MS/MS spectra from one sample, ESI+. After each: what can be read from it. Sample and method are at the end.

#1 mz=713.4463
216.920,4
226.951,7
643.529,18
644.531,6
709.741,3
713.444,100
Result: Best ion formula, uncertain: C36H66NaO12+. Another ion of the same compound would help confirm this. It comes off at 696 s.

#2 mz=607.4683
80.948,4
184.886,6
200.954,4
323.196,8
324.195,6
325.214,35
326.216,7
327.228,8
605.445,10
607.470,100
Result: Likely formula C38H64O4 ([M+Na]+, ion C38H64NaO4+). Confidence 0.72. It comes off at 633 s.
Candidates for C38H64O4 [M+Na]+, with the chance of each: CCCCCC=CCC=CCC=CCC=CCCCC(=O)OC(CC=CCCCCCCCC(=O)O)CCCCCC (16%); CCC=CCC=CCC=CCC=CCC=CCCCC(=O)OC(CCCCCCCCC)CCCCCCCC(=O)O (7%); CCC=CCC=CCC=CCC=CCC=CCCCC(=O)OC(CCCCCCCC)CCCCCCCCC(=O)O (4%); CCC=CCC=CCC=CCC=CCC=CCCCC(=O)OC(CCCCCCCCCC)CCCCCCC(=O)O (4%); CCC=CCC=CCC=CCC=CCC=CCCCC(=O)OC(CCCCCCCCCCCCCCCC)C(=O)O (4%); not listed (65%)
Fragment ions: m/z 607.470 precursor; m/z 327.228 C20H32NaO2+; m/z 325.214 C22H29O2+; m/z 323.196 C20H28NaO2+

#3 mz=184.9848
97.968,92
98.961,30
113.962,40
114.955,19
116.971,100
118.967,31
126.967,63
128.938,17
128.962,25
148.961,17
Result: Likely inorganic or metal-containing ion. Confidence 0.80. It comes off at 737 s.

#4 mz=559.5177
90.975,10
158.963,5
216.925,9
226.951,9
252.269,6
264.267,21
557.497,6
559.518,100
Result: Likely inorganic or metal-containing ion. Confidence 0.80. It comes off at 637 s.

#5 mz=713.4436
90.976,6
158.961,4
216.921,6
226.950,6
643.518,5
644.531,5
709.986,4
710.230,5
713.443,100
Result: Best ion formula, uncertain: C36H66NaO12+. Another ion of the same compound would help confirm this. It comes off at 699 s.

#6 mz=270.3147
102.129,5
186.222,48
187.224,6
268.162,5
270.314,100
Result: Ion formula C18H40N+; adduct and structure open. Likely class: Organonitrogen compounds. A better scan would help confirm this. Confidence 0.96. It comes off at 671 s.
Fragment ions: m/z 270.314 precursor; m/z 186.222 C12H28N+ (C6H12 lost)

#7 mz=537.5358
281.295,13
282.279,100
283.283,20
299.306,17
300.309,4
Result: [M+H]+ of C34H68N2O2; a weak lead is N-[2-(hexadecanoylamino)ethyl]hexadecanamide, CCCCCCCCCCCCCCCC(=O)NCCNC(=O)CCCCCCCCCCCCCCC or something close to it. Likely class: Fatty Acyls. Confidence 0.68. It comes off at 682 s.
Candidates for C34H68N2O2 [M+H]+, with the chance of each: N-[2-(hexadecanoylamino)ethyl]hexadecanamide, CCCCCCCCCCCCCCCC(=O)NCCNC(=O)CCCCCCCCCCCCCCC (68%); not listed (32%)
Fragment ions: m/z 282.279 C18H36NO+; m/z 281.295 C18H37N2+

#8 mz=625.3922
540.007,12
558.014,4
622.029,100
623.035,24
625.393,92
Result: Best ion formula, uncertain: C32H58NaO10+. Another ion of the same compound would help confirm this. Some main peaks are unassigned, so the spectrum may be mixed. It comes off at 676 s.

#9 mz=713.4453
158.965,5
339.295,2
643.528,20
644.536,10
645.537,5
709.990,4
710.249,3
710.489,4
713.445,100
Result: Best ion formula, uncertain: C36H66NaO12+. Another ion of the same compound would help confirm this. It comes off at 701 s.

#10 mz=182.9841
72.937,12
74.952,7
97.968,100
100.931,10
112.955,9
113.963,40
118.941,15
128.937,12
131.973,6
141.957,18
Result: Likely inorganic or metal-containing ion. Confidence 0.80. It comes off at 742 s.

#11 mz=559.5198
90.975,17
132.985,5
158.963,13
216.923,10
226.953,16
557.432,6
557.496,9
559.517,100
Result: Likely inorganic or metal-containing ion. Confidence 0.80. It comes off at 666 s.

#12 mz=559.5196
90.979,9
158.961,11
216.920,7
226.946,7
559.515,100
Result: Likely inorganic or metal-containing ion. Confidence 0.80. It comes off at 674 s.

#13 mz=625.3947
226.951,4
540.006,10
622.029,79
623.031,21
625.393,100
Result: Best ion formula, uncertain: C32H58NaO10+. Another ion of the same compound would help confirm this. Some main peaks are unassigned, so the spectrum may be mixed. It comes off at 707 s.

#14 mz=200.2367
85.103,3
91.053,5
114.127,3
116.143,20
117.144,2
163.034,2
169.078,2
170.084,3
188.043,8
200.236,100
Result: Ion formula C13H30N+; adduct and structure open. Likely class: Organonitrogen compounds. A better scan would help confirm this. Confidence 0.97. It comes off at 726 s.
Fragment ions: m/z 200.236 precursor; m/z 116.143 C7H18N+ (C6H12 lost); m/z 114.127 C7H16N+ (C6H14 lost)

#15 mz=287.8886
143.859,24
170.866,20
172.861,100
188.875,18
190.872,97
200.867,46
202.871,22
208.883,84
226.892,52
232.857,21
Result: Likely inorganic or metal-containing ion. Confidence 0.80. It comes off at 743 s.

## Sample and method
Source: Homo sapiens
Mass spectrometer: maXis
Preparation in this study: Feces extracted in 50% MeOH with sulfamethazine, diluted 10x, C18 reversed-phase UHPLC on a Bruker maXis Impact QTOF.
Extract: 50% methanol
Clinical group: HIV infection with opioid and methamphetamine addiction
Treatment: no buffer
Material: feces
Method: C18 RP-UHPLC, Bruker maXis Impact
Data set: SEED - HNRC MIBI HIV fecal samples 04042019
